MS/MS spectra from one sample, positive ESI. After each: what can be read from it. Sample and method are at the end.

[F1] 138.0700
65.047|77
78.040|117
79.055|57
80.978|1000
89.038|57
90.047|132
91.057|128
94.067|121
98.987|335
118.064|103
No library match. No confident formula. Losses from the precursor: HF to 118.064. Small ions: 79.055 C6H7+. Retention time: 100 s.

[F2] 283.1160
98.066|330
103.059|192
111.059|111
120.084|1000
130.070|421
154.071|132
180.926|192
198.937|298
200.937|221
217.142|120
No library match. No confident formula. Retention time: 79 s.

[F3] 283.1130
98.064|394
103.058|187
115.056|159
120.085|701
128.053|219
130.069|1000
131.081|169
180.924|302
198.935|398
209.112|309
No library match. No confident formula. Losses from the precursor: C2H2O3 to 209.112. Retention time: 77 s.

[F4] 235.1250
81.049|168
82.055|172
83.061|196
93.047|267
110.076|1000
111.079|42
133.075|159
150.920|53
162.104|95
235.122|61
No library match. No confident formula. Small ions: 83.061 C4H7N2+. Retention time: 95 s.

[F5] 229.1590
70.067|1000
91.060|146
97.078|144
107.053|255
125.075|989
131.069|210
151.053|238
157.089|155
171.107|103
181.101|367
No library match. No confident formula. Retention time: 76 s.

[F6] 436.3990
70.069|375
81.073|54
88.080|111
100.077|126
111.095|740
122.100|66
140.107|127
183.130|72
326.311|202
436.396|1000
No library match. No confident formula. Retention time: 97 s.

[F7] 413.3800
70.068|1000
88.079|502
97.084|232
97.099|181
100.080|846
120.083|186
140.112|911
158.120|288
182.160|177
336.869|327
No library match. No confident formula. Retention time: 86 s.

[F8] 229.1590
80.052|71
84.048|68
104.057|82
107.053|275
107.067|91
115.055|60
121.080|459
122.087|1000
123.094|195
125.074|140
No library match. No confident formula. Small ions: 115.055 C9H7+. Retention time: 82 s.

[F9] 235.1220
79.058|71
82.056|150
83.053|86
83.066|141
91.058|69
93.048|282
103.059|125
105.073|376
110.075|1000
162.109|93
Best ion formula, uncertain: C11H15N4O2+. This scan alone may not settle the call. Much of the strong signal is not assigned to this ion. Retention time: 102 s.

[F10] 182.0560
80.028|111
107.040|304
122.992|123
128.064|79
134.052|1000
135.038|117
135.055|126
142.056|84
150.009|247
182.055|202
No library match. No confident formula. Losses from the precursor: CH4S to 134.052. Retention time: 88 s.

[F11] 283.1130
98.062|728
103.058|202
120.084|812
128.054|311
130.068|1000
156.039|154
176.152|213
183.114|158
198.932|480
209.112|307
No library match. No confident formula. Losses from the precursor: C2H2O3 to 209.112. Retention time: 76 s.

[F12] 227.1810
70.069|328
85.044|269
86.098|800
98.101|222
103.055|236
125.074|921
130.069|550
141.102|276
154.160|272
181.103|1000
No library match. No confident formula. Small ions: 103.055 C8H7+. Retention time: 73 s.

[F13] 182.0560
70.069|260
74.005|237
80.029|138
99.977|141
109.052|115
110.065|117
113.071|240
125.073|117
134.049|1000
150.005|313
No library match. No confident formula. Small ions: 113.071 C5H9N2O+. Retention time: 90 s.

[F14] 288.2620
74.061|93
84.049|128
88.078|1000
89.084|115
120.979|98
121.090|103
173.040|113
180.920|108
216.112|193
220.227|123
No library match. No confident formula. Small ions: 74.061 C3H8NO+. Retention time: 104 s.

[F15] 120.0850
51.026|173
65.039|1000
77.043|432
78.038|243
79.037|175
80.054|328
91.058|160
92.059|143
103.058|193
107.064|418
Ion C5H14NS+, likely [M+H]+ of C5H13NS; structure open. Retention time: 73 s.

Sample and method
Sample origin: Burkholderia glumae
MS platform: Xevo G2 Q-Tof
Preparation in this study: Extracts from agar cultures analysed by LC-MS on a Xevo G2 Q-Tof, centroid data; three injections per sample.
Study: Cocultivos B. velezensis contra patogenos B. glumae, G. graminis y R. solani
